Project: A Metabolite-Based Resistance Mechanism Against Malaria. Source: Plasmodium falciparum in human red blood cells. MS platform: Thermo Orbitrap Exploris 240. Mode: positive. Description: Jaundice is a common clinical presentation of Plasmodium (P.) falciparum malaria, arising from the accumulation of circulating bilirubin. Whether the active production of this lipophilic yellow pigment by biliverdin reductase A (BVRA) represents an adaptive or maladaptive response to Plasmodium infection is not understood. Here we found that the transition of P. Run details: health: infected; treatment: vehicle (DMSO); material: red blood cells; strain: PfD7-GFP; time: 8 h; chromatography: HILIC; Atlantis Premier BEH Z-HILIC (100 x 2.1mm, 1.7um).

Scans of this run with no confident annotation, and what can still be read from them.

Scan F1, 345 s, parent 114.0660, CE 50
44.049, 91 C2H6N+;
86.071, 7 C3H8N3+;
93.904, 6;
114.066, 100 C4H8N3O+ precursor
C4H8N3O+; most likely C4H7N3O as [M+H]+. No structure assigned. Confidence 0.84.
Candidates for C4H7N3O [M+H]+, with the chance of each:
- Creatinine, CN1CC(=O)NC1=N, p=0.36
- not listed, p=0.64

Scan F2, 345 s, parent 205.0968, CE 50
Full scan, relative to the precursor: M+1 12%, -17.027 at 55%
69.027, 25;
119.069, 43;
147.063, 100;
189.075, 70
Reads as siloxane background ion. Confidence 0.95.

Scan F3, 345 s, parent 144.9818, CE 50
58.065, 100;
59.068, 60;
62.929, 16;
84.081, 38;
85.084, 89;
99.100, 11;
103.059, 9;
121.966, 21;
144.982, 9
Reads as inorganic or metal-containing ion. This scan alone may not settle the call. Confidence 0.78. The spectrum may be mixed.
